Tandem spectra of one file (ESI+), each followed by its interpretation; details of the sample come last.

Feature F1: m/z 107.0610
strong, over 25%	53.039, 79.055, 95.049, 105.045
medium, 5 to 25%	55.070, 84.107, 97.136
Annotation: The ion is C6H7N2+. A better scan would help confirm this. tR 1.0 min.

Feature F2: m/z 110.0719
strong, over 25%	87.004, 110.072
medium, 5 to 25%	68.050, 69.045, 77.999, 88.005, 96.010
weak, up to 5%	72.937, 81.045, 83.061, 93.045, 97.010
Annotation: Ion C5H8N3+, likely [M+H]+ of C5H7N3; structure open. Much of the strong signal is not assigned to this ion. tR 1.0 min.

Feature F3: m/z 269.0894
strong, over 25%	110.072 [C5H8N3+], 137.047 [C5H5N4O+ from *n1cnc2c(=O)nc[nH]c21]
medium, 5 to 25%	83.061 [C4H7N2+], 93.045 [C5H5N2+], 136.062 [C7H8N2O+•], 137.066, 223.156, 251.151
weak, up to 5%	138.067, 156.078, 178.135
Annotation: [M+H]+ of C10H12N4O5, probably Inosine, O=c1nc[nH]c2c1ncn2C1OC(CO)C(O)C1O. Likely class: Purine nucleosides. tR 1.1 min.
Chance of each structure for C10H12N4O5 [M+H]+: Inosine, O=c1nc[nH]c2c1ncn2C1OC(CO)C(O)C1O 85%; Allopurinol riboside, OCC1OC(n2ncc3c(O)ncnc32)C(O)C1O 7%; not listed 8%

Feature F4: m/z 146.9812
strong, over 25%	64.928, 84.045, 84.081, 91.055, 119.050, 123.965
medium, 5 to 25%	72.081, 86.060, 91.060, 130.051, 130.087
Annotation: No confident formula. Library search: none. tR 1.1 min.

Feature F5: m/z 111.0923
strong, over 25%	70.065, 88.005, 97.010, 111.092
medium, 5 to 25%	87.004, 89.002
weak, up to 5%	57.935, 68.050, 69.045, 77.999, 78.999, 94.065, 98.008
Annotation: The ion is C6H11N2+. A better scan would help confirm this. Much of the strong signal is not assigned to this ion. tR 1.0 min.

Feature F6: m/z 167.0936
strong, over 25%	84.960, 125.083 [C5H9N4+]
medium, 5 to 25%	109.077 [C6H9N2+], 167.094 [precursor]
weak, up to 5%	59.061, 124.087, 125.965, 150.103
Annotation: Ion C7H11N4O+, likely [M+H]+ of C7H10N4O; structure open. Likely class: Organonitrogen compounds. tR 1.0 min.
Chance of each structure for C7H10N4O [M+H]+: CC(=O)Nc1nc(C)nc(C)n1 (in silico) 9%; CC(=O)Nc1nnc(C)c(C)n1 (in silico) 8%; not listed 83%

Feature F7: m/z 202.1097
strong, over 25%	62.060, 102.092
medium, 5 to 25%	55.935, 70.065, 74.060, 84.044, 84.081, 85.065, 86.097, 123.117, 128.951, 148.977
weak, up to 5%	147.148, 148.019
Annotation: By mass alone: 123.117 C9H15+, 102.092 C5H12NO+, 86.097 C5H12N+, 85.065 C5H9O+, 84.081 C5H10N+, 70.065 C4H8N+, 62.060 C2H8NO+. Often a marker: 86.097 (leucine or isoleucine immonium), 84.081 (lysine or pipecolate immonium); isomers are possible. No confident formula. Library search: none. tR 1.0 min.

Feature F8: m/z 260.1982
strong, over 25%	84.081 [C5H10N+], 260.198 [precursor]
medium, 5 to 25%	84.045 [C4H6NO+], 86.097 [C5H12N+], 129.103 [C6H13N2O+], 130.050 [C5H8NO3+], 147.077 [C5H11N2O3+], 147.113 [C6H15N2O2+], 243.171 [C12H23N2O3+]
weak, up to 5%	56.050, 101.108, 130.087
Annotation: Likely H-Lys-Leu-OH, CC(C)CC(NC(=O)C(N)CCCCN)C(=O)O or a close isomer (C12H25N3O3, [M+H]+). Likely class: Carboxylic acids and derivatives. tR 1.1 min.
Chance of each structure for C12H25N3O3 [M+H]+: Lysyl-Isoleucine, CCC(C)C(NC(=O)C(N)CCCCN)C(=O)O 9%; isoleucyl-lysine, CCC(C)C(N)C(=O)NC(CCCCN)C(=O)O 5%; H-Lys-Leu-OH, CC(C)CC(NC(=O)C(N)CCCCN)C(=O)O 5%; 6-amino-2-(2-aminohexanoylamino)hexanoic acid, CCCCC(N)C(=O)NC(CCCCN)C(=O)O 3%; not listed 78%

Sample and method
Organism: Mus musculus
Acquired on: Q Exactive
Study: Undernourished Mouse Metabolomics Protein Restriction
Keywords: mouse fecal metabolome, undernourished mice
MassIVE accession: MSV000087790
